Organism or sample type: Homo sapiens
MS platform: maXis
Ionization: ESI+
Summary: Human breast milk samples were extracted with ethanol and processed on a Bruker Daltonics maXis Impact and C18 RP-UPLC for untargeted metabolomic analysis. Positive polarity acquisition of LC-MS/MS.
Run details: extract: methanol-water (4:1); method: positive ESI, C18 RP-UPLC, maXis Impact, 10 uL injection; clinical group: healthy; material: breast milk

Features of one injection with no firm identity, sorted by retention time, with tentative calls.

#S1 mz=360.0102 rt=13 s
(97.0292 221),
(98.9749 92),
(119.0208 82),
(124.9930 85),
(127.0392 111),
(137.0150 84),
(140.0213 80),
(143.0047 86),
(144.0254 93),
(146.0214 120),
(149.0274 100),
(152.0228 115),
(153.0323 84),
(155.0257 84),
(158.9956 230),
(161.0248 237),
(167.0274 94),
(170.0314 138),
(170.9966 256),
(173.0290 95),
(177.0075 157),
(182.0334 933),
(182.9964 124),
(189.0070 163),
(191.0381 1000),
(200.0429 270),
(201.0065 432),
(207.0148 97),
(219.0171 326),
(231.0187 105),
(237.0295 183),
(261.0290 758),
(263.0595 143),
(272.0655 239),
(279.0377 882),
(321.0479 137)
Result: Fragments with one fitting formula: 127.0392 C6H7O3+, 97.0292 C5H5O2+.

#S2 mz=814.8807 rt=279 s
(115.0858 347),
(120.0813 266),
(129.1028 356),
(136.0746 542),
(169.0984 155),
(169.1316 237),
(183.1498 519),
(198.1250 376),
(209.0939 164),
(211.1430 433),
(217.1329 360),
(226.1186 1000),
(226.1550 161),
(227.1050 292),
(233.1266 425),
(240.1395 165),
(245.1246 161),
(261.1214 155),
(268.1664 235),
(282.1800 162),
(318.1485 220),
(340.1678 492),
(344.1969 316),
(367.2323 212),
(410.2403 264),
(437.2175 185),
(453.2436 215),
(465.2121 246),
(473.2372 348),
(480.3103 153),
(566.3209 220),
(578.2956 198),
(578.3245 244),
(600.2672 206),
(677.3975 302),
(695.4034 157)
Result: Fragments with one fitting formula: 129.1028 C6H13N2O+, 120.0813 C8H10N+, 115.0858 C5H11N2O+. Commonly read as 120.0813 (phenylalanine immonium), though other structures fit.

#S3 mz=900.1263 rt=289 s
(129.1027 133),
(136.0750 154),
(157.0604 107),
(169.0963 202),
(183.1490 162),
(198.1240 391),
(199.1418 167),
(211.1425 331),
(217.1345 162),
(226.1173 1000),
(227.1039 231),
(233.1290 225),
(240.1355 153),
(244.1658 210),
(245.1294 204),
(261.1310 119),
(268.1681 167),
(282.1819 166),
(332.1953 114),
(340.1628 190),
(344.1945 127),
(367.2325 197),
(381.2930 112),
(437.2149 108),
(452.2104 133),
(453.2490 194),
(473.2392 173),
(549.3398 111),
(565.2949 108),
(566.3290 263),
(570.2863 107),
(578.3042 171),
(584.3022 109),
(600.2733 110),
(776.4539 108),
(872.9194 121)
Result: Fragments with one fitting formula: 157.0604 C6H9N2O3+, 129.1027 C6H13N2O+.

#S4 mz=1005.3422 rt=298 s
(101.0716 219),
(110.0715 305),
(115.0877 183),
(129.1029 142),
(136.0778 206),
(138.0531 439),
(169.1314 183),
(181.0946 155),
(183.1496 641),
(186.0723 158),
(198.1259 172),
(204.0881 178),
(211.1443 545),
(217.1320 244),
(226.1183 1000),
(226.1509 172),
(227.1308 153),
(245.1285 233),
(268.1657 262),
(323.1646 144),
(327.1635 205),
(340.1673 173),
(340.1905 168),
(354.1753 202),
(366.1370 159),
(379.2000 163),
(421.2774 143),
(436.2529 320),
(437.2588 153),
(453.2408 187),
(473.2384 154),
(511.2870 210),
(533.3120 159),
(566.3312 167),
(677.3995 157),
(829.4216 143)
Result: Fragments with one fitting formula: 129.1029 C6H13N2O+, 101.0716 C4H9N2O+.

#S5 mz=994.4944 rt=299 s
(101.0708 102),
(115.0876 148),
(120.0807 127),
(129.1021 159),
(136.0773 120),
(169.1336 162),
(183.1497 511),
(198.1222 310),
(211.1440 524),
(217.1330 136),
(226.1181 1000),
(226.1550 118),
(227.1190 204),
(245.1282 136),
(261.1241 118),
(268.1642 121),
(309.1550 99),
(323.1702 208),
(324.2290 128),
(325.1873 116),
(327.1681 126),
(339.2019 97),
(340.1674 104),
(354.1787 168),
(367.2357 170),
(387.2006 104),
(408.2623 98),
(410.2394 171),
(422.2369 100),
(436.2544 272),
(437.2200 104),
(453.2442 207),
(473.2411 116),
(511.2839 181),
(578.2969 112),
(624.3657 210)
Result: Fragments with one fitting formula: 169.1336 C9H17N2O+, 120.0807 C8H10N+, 101.0708 C4H9N2O+.

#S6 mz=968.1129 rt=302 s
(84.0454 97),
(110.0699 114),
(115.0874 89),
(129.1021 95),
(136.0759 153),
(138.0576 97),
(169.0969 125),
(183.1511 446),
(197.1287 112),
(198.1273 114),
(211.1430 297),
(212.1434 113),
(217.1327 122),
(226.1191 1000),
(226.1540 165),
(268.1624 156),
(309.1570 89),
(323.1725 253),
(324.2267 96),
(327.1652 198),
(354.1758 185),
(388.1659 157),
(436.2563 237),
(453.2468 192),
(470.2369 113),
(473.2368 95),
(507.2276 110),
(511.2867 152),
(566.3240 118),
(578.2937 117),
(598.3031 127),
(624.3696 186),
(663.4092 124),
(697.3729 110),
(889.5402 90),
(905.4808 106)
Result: Fragments with one fitting formula: 136.0759 C8H10NO+, 115.0874 C5H11N2O+. Commonly read as 136.0759 (tyrosine immonium), though other structures fit.

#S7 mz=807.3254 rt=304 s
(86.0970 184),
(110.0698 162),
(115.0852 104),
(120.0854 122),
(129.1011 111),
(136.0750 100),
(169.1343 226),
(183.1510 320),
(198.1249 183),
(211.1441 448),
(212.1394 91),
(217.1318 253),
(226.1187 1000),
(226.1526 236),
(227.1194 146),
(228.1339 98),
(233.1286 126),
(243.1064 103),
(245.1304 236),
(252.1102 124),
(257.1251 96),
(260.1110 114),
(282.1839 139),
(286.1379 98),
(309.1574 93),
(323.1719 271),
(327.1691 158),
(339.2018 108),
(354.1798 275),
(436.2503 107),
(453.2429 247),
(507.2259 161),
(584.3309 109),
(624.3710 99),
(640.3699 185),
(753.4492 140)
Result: Fragments with one fitting formula: 169.1343 C9H17N2O+, 86.0970 C5H12N+. Commonly read as 86.0970 (leucine or isoleucine immonium), though other structures fit.

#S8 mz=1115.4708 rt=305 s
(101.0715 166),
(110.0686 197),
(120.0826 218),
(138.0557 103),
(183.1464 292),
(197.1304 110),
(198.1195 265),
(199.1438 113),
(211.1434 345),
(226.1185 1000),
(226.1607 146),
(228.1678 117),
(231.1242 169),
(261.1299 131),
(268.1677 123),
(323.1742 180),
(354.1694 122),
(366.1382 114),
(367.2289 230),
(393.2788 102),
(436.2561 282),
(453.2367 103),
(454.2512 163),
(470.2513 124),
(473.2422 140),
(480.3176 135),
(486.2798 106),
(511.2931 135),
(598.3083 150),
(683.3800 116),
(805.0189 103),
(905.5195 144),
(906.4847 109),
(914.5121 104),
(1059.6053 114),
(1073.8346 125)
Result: Fragments with one fitting formula: 138.0557 C7H8NO2+, 101.0715 C4H9N2O+.

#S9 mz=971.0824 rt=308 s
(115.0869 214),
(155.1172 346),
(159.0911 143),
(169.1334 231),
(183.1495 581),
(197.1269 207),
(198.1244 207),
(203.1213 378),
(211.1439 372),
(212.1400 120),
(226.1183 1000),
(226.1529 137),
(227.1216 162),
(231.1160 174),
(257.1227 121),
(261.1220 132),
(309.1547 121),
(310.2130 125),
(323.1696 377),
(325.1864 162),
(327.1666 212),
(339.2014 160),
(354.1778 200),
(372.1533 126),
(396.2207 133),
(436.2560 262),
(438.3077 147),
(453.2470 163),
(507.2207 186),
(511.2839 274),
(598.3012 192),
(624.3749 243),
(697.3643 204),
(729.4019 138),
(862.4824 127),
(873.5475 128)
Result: Fragments with one fitting formula: 159.0911 C10H11N2+, 115.0869 C5H11N2O+.

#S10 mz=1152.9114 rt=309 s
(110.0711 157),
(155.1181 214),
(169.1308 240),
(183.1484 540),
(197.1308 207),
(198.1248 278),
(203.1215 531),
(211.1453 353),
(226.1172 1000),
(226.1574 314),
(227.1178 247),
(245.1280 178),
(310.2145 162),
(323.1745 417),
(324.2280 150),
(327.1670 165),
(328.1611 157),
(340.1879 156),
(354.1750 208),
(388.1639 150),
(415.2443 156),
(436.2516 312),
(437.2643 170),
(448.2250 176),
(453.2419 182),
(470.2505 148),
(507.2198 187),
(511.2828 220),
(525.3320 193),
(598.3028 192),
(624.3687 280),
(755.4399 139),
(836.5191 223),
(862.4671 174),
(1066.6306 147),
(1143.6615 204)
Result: Fragments with one fitting formula: 155.1181 C8H15N2O+, 110.0711 C5H8N3+. Commonly read as 110.0711 (histidine immonium), though other structures fit.

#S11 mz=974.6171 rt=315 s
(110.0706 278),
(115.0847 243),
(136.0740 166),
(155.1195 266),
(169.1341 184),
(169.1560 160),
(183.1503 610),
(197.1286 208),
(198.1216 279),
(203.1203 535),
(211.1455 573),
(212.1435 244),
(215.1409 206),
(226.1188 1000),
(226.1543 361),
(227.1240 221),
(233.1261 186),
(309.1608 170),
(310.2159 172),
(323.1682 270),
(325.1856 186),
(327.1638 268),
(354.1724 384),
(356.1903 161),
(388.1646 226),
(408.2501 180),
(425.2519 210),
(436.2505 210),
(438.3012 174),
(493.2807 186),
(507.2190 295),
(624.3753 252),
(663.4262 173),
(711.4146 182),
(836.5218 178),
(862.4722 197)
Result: Fragments with one fitting formula: 169.1341 C9H17N2O+, 110.0706 C5H8N3+. Commonly read as 110.0706 (histidine immonium), though other structures fit.

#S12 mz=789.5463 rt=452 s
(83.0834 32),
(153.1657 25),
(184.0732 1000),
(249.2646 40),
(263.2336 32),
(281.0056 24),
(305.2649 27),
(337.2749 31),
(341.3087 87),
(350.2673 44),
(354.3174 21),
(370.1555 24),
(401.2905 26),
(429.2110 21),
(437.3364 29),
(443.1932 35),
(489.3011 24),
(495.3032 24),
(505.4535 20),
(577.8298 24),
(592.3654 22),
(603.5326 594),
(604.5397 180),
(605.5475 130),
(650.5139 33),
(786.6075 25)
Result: Tentatively the lipid PS 36:2 (C42H78NO10P, [M+H]+). The selected precursor is its M+1 isotope peak. Estimated probability 0.64.

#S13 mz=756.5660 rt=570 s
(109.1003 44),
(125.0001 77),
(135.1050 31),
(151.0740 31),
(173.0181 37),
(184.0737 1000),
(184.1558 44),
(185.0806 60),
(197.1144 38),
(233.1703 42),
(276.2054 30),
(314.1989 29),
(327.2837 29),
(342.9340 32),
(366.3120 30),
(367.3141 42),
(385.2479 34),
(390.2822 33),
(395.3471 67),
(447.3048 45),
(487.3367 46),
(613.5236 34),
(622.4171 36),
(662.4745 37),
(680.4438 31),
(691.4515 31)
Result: Tentatively the lipid SM 36:5;O3 (C41H75N2O7P, [M+NH4]+). This scan alone may not settle the call. Estimated probability 0.69.
Assigned peaks: 109.1003 = C8H13+ | 125.0001 = C2H6O4P+ | 184.0737 = C5H15NO4P+ | 185.0806 = C9H13O4+

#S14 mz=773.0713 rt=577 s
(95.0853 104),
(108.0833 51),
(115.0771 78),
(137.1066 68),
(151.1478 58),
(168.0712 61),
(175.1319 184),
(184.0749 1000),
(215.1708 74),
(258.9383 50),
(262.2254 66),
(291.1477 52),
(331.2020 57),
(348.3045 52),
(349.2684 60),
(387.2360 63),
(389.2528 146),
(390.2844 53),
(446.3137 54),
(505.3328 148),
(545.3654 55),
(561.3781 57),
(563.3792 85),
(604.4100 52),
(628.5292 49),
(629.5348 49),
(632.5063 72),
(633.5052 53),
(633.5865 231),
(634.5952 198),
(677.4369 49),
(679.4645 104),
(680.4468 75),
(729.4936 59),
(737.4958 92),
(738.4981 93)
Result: Fragments with one fitting formula: 151.1478 C11H19+, 137.1066 C8H13N2+, 95.0853 C7H11+.
